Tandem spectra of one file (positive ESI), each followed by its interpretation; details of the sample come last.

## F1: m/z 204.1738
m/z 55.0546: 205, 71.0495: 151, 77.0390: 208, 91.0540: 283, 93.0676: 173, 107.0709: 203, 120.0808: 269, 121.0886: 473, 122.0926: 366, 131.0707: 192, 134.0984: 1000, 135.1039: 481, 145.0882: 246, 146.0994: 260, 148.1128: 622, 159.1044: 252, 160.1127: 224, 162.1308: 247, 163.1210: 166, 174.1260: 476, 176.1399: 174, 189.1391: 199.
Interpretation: Ion formula probably C14H22N+. Eluted at 1.3 min.

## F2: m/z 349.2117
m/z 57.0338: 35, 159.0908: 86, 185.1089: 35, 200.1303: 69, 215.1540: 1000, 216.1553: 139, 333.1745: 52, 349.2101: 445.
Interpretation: Ranked ion formulas (unconfirmed): C19H29N2O4+ (72% of fragment height). Eluted at 1.4 min.

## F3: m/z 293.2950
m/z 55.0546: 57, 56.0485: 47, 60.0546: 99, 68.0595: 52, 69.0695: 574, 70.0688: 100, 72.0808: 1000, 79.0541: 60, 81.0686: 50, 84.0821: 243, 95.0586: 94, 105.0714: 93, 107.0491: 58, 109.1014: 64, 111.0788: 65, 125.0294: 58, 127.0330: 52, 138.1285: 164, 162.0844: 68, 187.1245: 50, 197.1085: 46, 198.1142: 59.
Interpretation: Ranked ion formulas (unconfirmed): C19H37N2+ (53% of fragment height). If C19H37N2+: fragment formulas: 138.1285 C9H16N+, 109.1014 C8H13+, 84.0821 C5H10N+, 81.0686 C6H9+, 79.0541 C6H7+, 72.0808 C4H10N+, 69.0695 C5H9+, 56.0485 C3H6N+, 55.0546 C4H7+. Eluted at 1.4 min.

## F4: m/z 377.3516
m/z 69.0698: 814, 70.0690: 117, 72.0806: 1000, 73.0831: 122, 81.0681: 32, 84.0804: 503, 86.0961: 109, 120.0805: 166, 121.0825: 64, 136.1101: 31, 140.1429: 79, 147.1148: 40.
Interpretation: C24H45N2O+; most likely C24H44N2O as [M+H]+. No structure assigned. Eluted at 1.4 min.
Assigned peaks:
  69.0698 = C5H9+
  72.0806 = C4H10N+
  84.0804 = C5H10N+
  86.0961 = C5H12N+
  120.0805 = C8H10N+
  140.1429 = C9H18N+

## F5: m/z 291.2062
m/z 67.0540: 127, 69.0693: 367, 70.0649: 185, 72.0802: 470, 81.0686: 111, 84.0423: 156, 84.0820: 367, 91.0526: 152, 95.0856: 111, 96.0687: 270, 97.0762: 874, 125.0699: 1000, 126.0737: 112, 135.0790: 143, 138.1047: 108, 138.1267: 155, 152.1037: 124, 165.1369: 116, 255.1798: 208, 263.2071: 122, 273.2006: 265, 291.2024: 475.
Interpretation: Ion formula probably C17H27N2O2+. Eluted at 1.4 min.
Assigned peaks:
  67.0540 = C5H7+
  69.0693 = C5H9+
  70.0649 = C4H8N+
  72.0802 = C4H10N+
  81.0686 = C6H9+
  84.0820 = C5H10N+
  91.0526 = C7H7+
  95.0856 = C7H11+
  97.0762 = C5H9N2+
  125.0699 = C6H9N2O+
  135.0790 = C9H11O+
  138.1267 = C9H16N+
  165.1369 = C10H17N2+

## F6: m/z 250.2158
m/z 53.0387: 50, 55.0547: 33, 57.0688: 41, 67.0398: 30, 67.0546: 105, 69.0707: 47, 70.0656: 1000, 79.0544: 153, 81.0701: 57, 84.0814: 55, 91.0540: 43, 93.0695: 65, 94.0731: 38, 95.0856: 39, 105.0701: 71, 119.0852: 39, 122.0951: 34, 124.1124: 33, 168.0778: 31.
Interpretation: C16H28NO+; most likely C16H27NO as [M+H]+. No structure assigned. Eluted at 1.4 min.
Assigned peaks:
  53.0387 = C4H5+
  57.0688 = C4H9+
  67.0546 = C5H7+
  69.0707 = C5H9+
  70.0656 = C4H8N+
  79.0544 = C6H7+
  81.0701 = C6H9+
  84.0814 = C5H10N+
  91.0540 = C7H7+
  93.0695 = C7H9+
  105.0701 = C8H9+

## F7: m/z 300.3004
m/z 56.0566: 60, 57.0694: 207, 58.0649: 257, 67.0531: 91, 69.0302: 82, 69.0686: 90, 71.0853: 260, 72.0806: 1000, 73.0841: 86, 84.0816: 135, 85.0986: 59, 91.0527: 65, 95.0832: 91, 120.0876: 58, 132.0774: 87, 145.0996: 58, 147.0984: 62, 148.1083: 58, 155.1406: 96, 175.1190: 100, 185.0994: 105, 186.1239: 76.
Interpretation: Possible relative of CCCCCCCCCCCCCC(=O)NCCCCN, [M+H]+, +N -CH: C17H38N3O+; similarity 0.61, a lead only. Ranked ion formulas (unconfirmed): C17H38N3O+ (60% of fragment height). Low-mass fragments fit 84.0816 C5H10N+, 72.0806 C4H10N+, 71.0853 C5H11+, 69.0686 C5H9+, 58.0649 C3H8N+, 57.0694 C4H9+. Eluted at 1.5 min.

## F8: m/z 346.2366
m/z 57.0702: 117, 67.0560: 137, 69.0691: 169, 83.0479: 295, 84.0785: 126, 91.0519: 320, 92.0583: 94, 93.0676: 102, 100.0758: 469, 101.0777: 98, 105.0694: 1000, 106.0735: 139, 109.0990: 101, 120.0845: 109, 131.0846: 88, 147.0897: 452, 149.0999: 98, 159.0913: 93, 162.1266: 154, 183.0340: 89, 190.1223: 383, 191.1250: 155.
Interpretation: Ion formula probably C21H32NO3+. Eluted at 1.5 min.
Assigned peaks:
  57.0702 = C4H9+
  69.0691 = C5H9+
  83.0479 = C5H7O+
  100.0758 = C5H10NO+
  105.0694 = C8H9+
  131.0846 = C10H11+
  162.1266 = C11H16N+
  190.1223 = C12H16NO+

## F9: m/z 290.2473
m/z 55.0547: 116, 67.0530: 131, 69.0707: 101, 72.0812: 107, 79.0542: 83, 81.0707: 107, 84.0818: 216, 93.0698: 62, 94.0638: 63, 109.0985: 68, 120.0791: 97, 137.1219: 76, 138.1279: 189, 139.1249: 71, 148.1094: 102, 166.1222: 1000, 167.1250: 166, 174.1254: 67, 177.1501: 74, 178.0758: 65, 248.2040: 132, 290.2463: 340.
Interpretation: C19H32NO+; most likely C19H31NO as [M+H]+. No structure assigned. Eluted at 1.5 min.
Assigned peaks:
  55.0547 = C4H7+
  67.0530 = C5H7+
  69.0707 = C5H9+
  72.0812 = C4H10N+
  79.0542 = C6H7+
  81.0707 = C6H9+
  84.0818 = C5H10N+
  93.0698 = C7H9+
  94.0638 = C6H8N+
  138.1279 = C9H16N+
  166.1222 = C10H16NO+
  290.2463 = C19H32NO+ precursor

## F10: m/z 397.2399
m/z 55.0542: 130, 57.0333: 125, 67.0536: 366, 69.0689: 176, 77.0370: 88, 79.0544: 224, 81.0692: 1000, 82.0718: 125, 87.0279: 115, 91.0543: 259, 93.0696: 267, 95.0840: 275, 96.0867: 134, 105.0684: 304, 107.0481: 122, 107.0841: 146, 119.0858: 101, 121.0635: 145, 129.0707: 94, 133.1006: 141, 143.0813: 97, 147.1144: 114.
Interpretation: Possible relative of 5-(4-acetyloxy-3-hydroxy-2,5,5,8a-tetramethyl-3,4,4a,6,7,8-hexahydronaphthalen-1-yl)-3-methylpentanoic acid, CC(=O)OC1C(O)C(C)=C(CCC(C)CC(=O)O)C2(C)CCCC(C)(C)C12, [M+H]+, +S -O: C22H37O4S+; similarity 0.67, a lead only. Ranked ion formulas (unconfirmed): C18H37O9+ (81% of fragment height); C22H37O4S+ (81% of fragment height). Low-mass fragments fit 129.0707 C10H9+, 119.0858 C9H11+, 91.0543 C7H7+, 79.0544 C6H7+, 69.0689 C5H9+, 57.0333 C3H5O+, 55.0542 C4H7+. Often a marker: 91.0543 (benzyl or tropylium); isomers are possible. Eluted at 1.6 min.

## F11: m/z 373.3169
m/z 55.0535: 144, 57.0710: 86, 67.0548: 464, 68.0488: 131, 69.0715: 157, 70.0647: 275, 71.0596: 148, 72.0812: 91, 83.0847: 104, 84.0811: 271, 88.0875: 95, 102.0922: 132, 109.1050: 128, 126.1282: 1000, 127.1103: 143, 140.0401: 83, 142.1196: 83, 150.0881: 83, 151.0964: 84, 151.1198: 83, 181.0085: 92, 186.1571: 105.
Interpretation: Ranked ion formulas (unconfirmed): C24H41N2O+ (72% of fragment height). Low-mass fragments fit 126.1282 C8H16N+, 102.0922 C5H12NO+, 88.0875 C3H10N3+, 84.0811 C5H10N+, 83.0847 C6H11+, 72.0812 C4H10N+, 71.0596 C3H7N2+, 70.0647 C4H8N+, 67.0548 C5H7+, 57.0710 C4H9+, 55.0535 C4H7+. Often a marker: 84.0811 (lysine or pipecolate immonium), 70.0647 (proline immonium); isomers are possible. Eluted at 1.7 min.

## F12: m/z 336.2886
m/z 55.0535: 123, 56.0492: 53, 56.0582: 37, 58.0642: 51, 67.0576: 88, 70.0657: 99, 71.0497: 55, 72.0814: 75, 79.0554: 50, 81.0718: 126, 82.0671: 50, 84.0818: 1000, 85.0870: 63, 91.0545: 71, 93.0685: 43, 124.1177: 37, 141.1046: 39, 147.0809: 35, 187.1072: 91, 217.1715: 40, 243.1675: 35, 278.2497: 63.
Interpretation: Ion formula probably C21H38NO2+. Eluted at 1.8 min.
Assigned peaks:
  55.0535 = C4H7+
  56.0492 = C3H6N+
  58.0642 = C3H8N+
  70.0657 = C4H8N+
  71.0497 = C4H7O+
  72.0814 = C4H10N+
  79.0554 = C6H7+
  84.0818 = C5H10N+
  91.0545 = C7H7+
  93.0685 = C7H9+
  278.2497 = C18H32NO+ loss of C3H6O

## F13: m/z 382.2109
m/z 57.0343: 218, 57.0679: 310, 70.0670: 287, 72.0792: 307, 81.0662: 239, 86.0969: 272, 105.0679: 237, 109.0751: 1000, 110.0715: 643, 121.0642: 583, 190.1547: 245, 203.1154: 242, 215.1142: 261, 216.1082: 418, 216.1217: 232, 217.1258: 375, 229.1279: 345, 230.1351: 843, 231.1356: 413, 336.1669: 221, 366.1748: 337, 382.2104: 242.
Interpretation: Low-mass fragments fit 86.0969 C5H12N+, 57.0343 C3H5O+. Often a marker: 86.0969 (leucine or isoleucine immonium); isomers are possible. Eluted at 1.8 min.

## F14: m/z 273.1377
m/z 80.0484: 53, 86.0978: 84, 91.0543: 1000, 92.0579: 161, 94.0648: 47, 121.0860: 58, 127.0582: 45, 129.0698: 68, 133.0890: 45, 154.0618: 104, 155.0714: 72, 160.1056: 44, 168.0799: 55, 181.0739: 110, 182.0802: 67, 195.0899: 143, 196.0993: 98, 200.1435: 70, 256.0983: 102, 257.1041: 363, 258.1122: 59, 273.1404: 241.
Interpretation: Neutral losses: C6H6 to 195.0899. Low-mass fragments fit 129.0698 C10H9+, 121.0860 C5H13O3+, 91.0543 C7H7+, 86.0978 C5H12N+. Often a marker: 91.0543 (benzyl or tropylium); isomers are possible. Eluted at 1.8 min.

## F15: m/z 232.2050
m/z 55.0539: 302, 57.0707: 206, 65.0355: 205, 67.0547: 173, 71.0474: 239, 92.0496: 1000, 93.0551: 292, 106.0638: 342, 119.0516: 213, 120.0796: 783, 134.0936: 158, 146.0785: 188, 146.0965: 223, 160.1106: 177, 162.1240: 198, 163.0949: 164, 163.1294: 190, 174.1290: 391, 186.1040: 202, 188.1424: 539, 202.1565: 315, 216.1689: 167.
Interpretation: C16H26N+; most likely C16H25N as [M+H]+. No structure assigned. Some main peaks are unassigned, so the spectrum may be mixed. Eluted at 1.9 min.

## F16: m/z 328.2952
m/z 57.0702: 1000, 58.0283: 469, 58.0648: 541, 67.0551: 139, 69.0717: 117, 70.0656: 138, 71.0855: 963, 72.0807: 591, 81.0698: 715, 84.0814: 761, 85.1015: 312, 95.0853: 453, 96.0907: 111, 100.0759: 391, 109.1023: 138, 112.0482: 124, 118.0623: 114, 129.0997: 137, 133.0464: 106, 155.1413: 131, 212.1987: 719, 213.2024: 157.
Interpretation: Ranked ion formulas (unconfirmed): C18H38N3O2+ (88% of fragment height). Low-mass fragments fit 109.1023 C8H13+, 95.0853 C7H11+, 85.1015 C6H13+, 84.0814 C5H10N+, 81.0698 C6H9+, 72.0807 C4H10N+, 71.0855 C5H11+, 70.0656 C4H8N+, 67.0551 C5H7+, 58.0648 C3H8N+, 58.0283 C2H4NO+, 57.0702 C4H9+. Often a marker: 84.0814 (lysine or pipecolate immonium); isomers are possible. Eluted at 2.0 min.

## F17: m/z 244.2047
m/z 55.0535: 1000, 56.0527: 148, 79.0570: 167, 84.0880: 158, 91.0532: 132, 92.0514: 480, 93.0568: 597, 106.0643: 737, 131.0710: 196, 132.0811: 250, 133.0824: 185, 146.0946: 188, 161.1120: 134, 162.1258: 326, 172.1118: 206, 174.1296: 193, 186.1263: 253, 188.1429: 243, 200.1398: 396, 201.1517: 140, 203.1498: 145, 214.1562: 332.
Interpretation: Ion formula probably C17H26N+. Eluted at 2.0 min.
Assigned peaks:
  55.0535 = C4H7+
  91.0532 = C7H7+
  106.0643 = C7H8N+
  132.0811 = C9H10N+
  172.1118 = C12H14N+ loss of C5H12
  186.1263 = C13H16N+ loss of C4H10
  188.1429 = C13H18N+ loss of C4H8

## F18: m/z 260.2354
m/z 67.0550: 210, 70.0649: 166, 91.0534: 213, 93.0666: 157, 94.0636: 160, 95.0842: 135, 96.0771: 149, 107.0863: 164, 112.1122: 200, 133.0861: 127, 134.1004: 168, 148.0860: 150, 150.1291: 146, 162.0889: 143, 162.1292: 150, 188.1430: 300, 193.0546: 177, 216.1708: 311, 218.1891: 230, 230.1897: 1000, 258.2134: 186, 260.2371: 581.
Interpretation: Neutral losses: C3H6 to 218.1891. Low-mass fragments fit 112.1122 C7H14N+, 70.0649 C4H8N+, 67.0550 C5H7+. Often a marker: 70.0649 (proline immonium); isomers are possible. Eluted at 2.1 min.

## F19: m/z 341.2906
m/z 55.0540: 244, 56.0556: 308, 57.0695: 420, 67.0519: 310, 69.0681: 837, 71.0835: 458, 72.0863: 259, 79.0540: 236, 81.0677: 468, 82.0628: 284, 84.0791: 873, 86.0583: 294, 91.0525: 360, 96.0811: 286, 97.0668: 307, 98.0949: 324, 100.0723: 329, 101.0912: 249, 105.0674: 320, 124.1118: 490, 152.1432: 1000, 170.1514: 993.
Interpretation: Low-mass fragments fit 152.1432 C10H18N+, 98.0949 C6H12N+, 96.0811 C6H10N+, 57.0695 C4H9+, 55.0540 C4H7+. Eluted at 2.1 min.

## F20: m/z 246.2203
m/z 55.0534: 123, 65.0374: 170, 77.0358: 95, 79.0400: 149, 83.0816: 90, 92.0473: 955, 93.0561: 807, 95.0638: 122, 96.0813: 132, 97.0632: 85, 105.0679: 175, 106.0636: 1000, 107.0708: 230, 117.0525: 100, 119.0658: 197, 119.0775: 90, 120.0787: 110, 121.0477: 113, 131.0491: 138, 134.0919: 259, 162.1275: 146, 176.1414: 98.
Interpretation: C17H28N+; most likely C17H27N as [M+H]+. No structure assigned. Eluted at 2.2 min.

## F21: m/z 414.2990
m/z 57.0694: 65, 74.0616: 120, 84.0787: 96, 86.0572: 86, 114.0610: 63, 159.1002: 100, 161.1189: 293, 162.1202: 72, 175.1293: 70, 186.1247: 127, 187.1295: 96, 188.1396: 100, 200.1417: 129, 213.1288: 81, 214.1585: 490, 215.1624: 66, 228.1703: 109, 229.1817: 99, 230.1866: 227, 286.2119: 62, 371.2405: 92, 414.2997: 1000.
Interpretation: Ranked ion formulas (unconfirmed): C26H40NO3+ (66% of fragment height). If right, neutral C26H39NO3, [M+H]+. If C26H40NO3+: fragment formulas: 214.1585 C15H20N+, 213.1288 C15H17O+, 200.1417 C14H18N+, 159.1002 C8H15O3+, 57.0694 C4H9+. Eluted at 2.3 min.

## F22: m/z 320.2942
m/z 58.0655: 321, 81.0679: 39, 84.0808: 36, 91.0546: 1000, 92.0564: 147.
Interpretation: C21H38NO+; most likely C21H38NO as [M]+. No structure assigned. Likely class: Benzene and substituted derivatives. Eluted at 2.3 min.
Ranked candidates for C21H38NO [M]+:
  benzyl-(2-hydroxydodecyl)-dimethylazanium, CCCCCCCCCCC(O)C[N+](C)(C)Cc1ccccc1 0.30
  benzyl-(11-hydroxydodecyl)-dimethylazanium, CC(O)CCCCCCCCCC[N+](C)(C)Cc1ccccc1 0.11
  benzyl-(12-hydroxydodecyl)-dimethylazanium, C[N+](C)(CCCCCCCCCCCCO)Cc1ccccc1 0.04
  benzyl-(7-hydroxydodecyl)-dimethylazanium, CCCCCC(O)CCCCCC[N+](C)(C)Cc1ccccc1 0.04
  not listed 0.51
Assigned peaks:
  58.0655 = C3H8N+
  91.0546 = C7H7+

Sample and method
Organism listed for the study: Marine sponges, algae and tunicates
Study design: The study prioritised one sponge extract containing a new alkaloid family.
Material: marine sponge n-BuOH extract
Method: UPLC-QTOF MS/MS, Agilent 6545
Extract: n-BuOH partition of EtOH extract
Data set: Marine Specimens Lab
